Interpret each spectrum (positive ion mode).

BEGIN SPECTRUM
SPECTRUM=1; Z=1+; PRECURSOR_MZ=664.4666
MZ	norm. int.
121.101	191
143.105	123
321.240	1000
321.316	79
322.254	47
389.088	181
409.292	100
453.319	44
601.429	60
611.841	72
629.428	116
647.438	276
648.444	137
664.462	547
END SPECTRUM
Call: By mass alone: 121.101 C9H13+. Eluted at 3.0 min.

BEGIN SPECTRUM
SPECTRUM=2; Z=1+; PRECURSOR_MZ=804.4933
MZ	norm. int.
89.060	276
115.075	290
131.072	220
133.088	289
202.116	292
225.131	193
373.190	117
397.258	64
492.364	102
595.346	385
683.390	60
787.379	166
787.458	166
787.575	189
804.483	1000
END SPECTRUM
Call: Precursor loses NH3 to 787.458. Best ion formula, uncertain: C44H70NO12+. This scan alone may not settle the call. Confidence 0.86. Eluted at 3.1 min.

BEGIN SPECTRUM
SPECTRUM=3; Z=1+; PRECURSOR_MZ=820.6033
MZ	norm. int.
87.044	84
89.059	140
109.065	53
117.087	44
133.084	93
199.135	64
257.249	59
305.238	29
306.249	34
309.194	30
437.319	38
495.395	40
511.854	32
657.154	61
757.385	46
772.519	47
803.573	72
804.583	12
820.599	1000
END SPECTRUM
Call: Precursor loses NH3 to 803.573. Best ion formula, uncertain: C40H86NO15+. The call may need more than this one scan. Eluted at 3.2 min.

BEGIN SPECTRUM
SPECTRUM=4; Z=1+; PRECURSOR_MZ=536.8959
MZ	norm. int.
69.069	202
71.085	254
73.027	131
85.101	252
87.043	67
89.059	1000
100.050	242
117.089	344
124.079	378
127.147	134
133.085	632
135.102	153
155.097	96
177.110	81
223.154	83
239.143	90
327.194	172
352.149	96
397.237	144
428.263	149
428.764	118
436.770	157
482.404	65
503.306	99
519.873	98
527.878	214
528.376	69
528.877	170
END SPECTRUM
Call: By mass alone: 100.050 C3H6N3O+, 89.059 C4H9O2+, 85.101 C6H13+, 71.085 C5H11+, 69.069 C5H9+. Eluted at 3.2 min.

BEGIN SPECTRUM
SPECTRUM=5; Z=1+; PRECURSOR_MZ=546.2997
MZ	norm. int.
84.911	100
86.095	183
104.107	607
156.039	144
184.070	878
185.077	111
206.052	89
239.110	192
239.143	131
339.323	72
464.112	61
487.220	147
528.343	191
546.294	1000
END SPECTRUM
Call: Precursor loses C3H9N to 487.220. By mass alone: 104.107 C5H14NO+. Eluted at 3.5 min.

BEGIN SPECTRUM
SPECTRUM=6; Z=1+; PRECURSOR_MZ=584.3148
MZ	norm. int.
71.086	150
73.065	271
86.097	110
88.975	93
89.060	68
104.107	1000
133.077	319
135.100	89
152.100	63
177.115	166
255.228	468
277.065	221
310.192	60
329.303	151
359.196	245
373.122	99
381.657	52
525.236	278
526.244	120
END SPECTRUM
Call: Precursor loses C3H9N to 525.236. By mass alone: 104.107 C5H14NO+, 89.060 C4H9O2+, 86.097 C5H12N+, 71.086 C5H11+. Eluted at 3.5 min.

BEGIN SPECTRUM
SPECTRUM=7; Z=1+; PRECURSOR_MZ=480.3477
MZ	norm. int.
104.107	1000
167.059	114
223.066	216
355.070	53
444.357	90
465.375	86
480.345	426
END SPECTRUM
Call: Ion C24H51NO6P+, likely [M+H]+ of C24H50NO6P; structure open. Confidence 0.82. Eluted at 3.6 min.

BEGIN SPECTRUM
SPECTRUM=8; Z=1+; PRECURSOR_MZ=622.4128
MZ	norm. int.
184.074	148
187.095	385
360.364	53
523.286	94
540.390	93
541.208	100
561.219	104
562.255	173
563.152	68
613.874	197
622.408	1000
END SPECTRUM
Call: Best ion formula, uncertain: C31H61NO9P+. This scan alone may not settle the call. Eluted at 3.7 min.

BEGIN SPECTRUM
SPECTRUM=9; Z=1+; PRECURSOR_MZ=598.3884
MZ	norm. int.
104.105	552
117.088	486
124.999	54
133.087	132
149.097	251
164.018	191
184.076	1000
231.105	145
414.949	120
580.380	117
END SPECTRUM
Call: Main product ions: 184.076 C12H10NO+, 124.999 C2H6O4P+. A weak lead: LPC 24:5, C32H56NO7P, [M+H]+. Eluted at 3.8 min.

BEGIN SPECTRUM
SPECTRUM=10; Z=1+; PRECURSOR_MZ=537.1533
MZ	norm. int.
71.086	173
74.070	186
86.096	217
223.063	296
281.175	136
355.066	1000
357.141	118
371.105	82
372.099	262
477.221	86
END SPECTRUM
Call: By mass alone: 86.096 C5H12N+, 71.086 C5H11+. Eluted at 4.0 min.

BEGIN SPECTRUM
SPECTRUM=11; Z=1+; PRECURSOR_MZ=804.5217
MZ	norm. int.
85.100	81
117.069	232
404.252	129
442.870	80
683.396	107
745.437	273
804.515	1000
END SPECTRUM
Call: Best ion formula, uncertain: C43H76NNaO9P+. Eluted at 4.7 min.

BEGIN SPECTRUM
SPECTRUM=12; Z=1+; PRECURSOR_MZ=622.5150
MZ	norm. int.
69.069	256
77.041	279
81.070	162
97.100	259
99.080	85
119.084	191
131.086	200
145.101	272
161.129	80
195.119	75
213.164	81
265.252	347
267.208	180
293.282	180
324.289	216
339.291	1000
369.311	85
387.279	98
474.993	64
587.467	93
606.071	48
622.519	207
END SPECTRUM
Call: By mass alone: 145.101 C11H13+, 131.086 C10H11+, 97.100 C7H13+, 81.070 C6H9+, 69.069 C5H9+. Eluted at 5.3 min.

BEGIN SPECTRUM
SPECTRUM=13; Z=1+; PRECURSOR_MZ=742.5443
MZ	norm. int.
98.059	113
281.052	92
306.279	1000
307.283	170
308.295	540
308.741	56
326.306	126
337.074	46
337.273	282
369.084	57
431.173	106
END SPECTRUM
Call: Fragment formulas: 337.273 C21H37O3+, 326.306 C20H40NO2+, 308.295 C20H38NO+, 306.279 C20H36NO+. Ion C41H77NO8P+, likely [M+H]+ of C41H76NO8P; structure open. Class: Glycerophospholipids. Confidence 0.82. Eluted at 5.4 min.
Chance of each structure for C41H76NO8P [M+H]+: 0.22 LNAPE 18:1/N-18:2, CCCCCC=CCC=CCCCCCCCC(=O)NCCOP(=O)(O)OCC(O)COC(=O)CCCCCCCC=CCCCCCCCC; 0.11 CCCCCC=CCC=CCCCCCCCC(=O)NCCOP(=O)(O)OCC(COC=CCCCCCCCCCCC(C)C)OC(=O)CC; 0.11 CCCCCC=CCC=CCCCCCCCC(=O)NCCOP(=O)(O)OCC(O)COC(=O)CCCCCCCCCC=CCCCCCC; 0.10 CCCCCC=CCC=CCCCCCCCC(=O)NCCOP(=O)(O)OCC(COC=CCCCCCCCCCCCC)OC(=O)CCC; 0.07 CCCCCC=CCC=CCCCCCCCC(=O)NCCOP(=O)(O)OCC(COC=CCCCCCCCCCCCCCC)OC(C)=O; 0.39 not listed

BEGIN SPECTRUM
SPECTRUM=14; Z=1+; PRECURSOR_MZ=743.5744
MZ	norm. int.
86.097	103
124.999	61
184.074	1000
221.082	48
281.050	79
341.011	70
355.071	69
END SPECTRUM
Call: A weak lead: SM 36:3;O3, C41H79N2O7P, [M+H]+. This scan alone may not settle the call. Confidence 0.69. Eluted at 6.1 min.

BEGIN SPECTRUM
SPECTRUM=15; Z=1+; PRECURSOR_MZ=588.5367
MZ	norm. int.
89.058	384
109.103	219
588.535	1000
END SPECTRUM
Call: The ion is C36H71NNaO3+. Another ion of the same compound would help confirm this. Eluted at 6.8 min.

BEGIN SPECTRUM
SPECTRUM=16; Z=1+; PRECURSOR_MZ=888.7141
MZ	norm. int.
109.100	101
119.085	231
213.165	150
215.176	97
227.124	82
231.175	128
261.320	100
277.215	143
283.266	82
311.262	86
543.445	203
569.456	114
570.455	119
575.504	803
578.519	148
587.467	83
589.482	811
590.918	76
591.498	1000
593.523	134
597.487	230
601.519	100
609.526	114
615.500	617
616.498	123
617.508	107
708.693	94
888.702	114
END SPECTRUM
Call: Peaks explained: 591.498 C37H67O5+, 589.482 C37H65O5+. Best ion formula, uncertain: C57H94NO6+. Class: Glycerolipids. Confidence 0.85. Eluted at 7.4 min.

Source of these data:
Mass spectrometer: 6560 Q-TOF LC/MS
Study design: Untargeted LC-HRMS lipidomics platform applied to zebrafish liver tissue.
Run type: pooled QC
Study: Lipidomics of zebrafish liver tissues
Repository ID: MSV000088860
